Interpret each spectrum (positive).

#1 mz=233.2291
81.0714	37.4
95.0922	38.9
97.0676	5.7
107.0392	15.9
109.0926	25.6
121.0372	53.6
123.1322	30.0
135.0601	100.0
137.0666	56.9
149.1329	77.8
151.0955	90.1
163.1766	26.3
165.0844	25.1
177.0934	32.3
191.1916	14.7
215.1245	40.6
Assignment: Composition C17H29+; not identified further. A better scan would help confirm this. Much of the strong signal is not assigned to this ion. RT = 9.9 min

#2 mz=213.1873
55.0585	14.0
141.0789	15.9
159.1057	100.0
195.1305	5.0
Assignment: Composition C13H25O2+; not identified further. A better scan would help confirm this. Much of the strong signal is not assigned to this ion. RT = 11.7 min

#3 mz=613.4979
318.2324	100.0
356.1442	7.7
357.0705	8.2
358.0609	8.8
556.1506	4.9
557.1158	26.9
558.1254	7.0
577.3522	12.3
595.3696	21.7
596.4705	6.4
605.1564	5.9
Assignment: Formula candidates: C38H65N2O4+ (score 0.12, explains 27%). RT = 9.9 min

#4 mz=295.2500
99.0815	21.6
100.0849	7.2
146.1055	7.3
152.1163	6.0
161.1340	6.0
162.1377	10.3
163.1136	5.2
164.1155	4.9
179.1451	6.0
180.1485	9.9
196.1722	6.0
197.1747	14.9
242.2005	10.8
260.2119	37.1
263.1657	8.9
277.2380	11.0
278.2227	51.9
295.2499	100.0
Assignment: Mass differences fit NH3 to 278.2227, H2O to 277.2380, H2O + NH3 to 260.2119. Formula candidates: C16H31N4O+ (score 0.61, explains 50%). The first would be C16H30N4O as [M+H]+. Assuming C16H31N4O+: peaks explained: 278.2227 C16H28N3O+, 260.2119 C16H26N3+, 196.1722 C12H22NO+, 179.1451 C12H19O+, 163.1136 C11H15O+, 161.1340 C12H17+, 99.0815 C6H11O+. RT = 10.7 min

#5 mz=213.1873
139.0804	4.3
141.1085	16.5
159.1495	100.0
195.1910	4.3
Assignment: Composition C13H25O2+; not identified further. A better scan would help confirm this. Much of the strong signal is not assigned to this ion. RT = 11.7 min

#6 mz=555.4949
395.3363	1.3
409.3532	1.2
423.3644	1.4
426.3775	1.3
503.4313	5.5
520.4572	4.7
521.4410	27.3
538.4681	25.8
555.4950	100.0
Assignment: Mass differences fit NH3 to 538.4681, H2O + NH3 to 520.4572. Formula candidates: C36H63N2O2+ (score 0.17, explains 63%). RT = 11.2 min

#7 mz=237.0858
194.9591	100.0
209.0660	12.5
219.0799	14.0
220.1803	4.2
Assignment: Probably not a sample metabolite as such: calcium adduct ion, CaC8H21O3S+. A better scan would help confirm this. (p = 0.91). RT = 9.8 min

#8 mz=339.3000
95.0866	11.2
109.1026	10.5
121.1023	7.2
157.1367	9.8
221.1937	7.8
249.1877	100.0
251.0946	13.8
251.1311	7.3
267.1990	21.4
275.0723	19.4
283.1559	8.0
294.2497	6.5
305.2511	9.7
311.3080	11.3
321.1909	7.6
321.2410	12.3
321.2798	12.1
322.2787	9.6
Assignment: Mass differences fit CO to 311.3080. RT = 10.2 min

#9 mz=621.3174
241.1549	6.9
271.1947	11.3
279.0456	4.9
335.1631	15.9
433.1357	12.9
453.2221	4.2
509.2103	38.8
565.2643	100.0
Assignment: Composition C33H51O7P2+; not identified further. A better scan would help confirm this. RT = 10.7 min

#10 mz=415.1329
325.1002	4.2 [C21H13N2O2+ (loss of C3H6O3)]
327.1162	22.6 [C21H15N2O2+ (loss of C3H4O3)]
328.1243	12.5
355.1116	17.0 [C22H15N2O3+ (loss of C2H4O2)]
383.1069	23.6 [C23H15N2O4+ (loss of CH4O)]
386.1303	69.5
387.1381	9.4 [C23H19N2O4+ (loss of CO)]
415.1333	100.0 [precursor]
Assignment: Ion C24H19N2O5+, likely [M+H]+ of C24H18N2O5; structure open. (p = 0.72). RT = 12.0 min

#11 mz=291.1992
201.1057	4.6
203.0682	12.4
235.1275	14.9
249.1537	100.0 [C15H21O3+ (loss of C3H6)]
249.8431	5.8
259.1391	17.6
273.1283	4.4
Assignment: Composition C18H27O3+; not identified further. A better scan would help confirm this. (p = 0.98). RT = 10.8 min

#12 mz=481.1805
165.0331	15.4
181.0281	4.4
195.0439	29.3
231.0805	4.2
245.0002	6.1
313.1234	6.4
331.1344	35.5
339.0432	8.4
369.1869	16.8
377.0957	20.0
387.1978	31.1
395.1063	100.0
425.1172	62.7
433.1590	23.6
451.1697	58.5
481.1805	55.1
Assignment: Mass differences fit CH2O to 451.1697, C4H8 to 425.1172. RT = 10.1 min

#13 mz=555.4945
395.3353	1.2 [C28H43O+]
409.3493	1.3 [C29H45O+]
423.3657	1.1 [C30H47O+]
426.3773	1.1 [C29H48NO+]
503.4304	4.8
520.4568	4.8 [C36H58NO+ (loss of H2O + NH3)]
521.4409	23.1
538.4679	25.2 [C36H60NO2+ (loss of NH3)]
555.4948	100.0 [precursor]
Assignment: Tentatively the lipid FA 18:3 amide (C18H31NO, [2M+H]+). This ion alone may not settle the call. (p = 0.56). RT = 9.9 min

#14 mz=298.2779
95.0867	41.9 [C7H11+]
97.1023	43.7 [C7H13+]
109.1024	48.0 [C8H13+]
111.1181	24.8 [C8H15+]
121.1024	30.6 [C9H13+]
123.1181	33.3 [C9H15+]
133.1027	13.2 [C10H13+]
135.1181	33.6 [C10H15+]
137.1338	16.5 [C10H17+]
147.1185	13.2 [C11H15+]
149.1340	28.6 [C11H17+]
161.1341	18.3 [C12H17+]
163.1499	24.4 [C12H19+]
245.2296	55.1 [C18H29+ (loss of 2 H2O + NH3)]
263.2405	93.8 [C18H31O+ (loss of H2O + NH3)]
280.2665	43.1 [C18H34NO+ (loss of H2O)]
281.2408	44.8
298.2778	100.0 [precursor]
Assignment: Best ion formula, uncertain: C18H36NO2+. (p = 0.80). RT = 10.7 min

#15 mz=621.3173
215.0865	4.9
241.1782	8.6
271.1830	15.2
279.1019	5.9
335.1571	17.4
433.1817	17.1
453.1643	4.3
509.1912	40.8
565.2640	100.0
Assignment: Composition C33H51O7P2+; not identified further. A better scan would help confirm this. RT = 11.7 min

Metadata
Organism: Mus musculus
Acquired on: LTQ Orbitrap Velos
Study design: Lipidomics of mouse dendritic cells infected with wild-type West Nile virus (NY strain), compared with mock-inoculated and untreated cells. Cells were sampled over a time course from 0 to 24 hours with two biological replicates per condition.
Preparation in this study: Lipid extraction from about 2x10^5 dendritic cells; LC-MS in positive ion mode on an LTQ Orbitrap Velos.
Sample: treatment: West Nile virus wild type (WNV-NY); material: dendritic cells; method: lipidomics, positive mode, LTQ Orbitrap Velos; time: 12 h
Title: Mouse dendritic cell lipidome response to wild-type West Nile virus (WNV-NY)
Keywords: omics, proteomics, West Nile virus
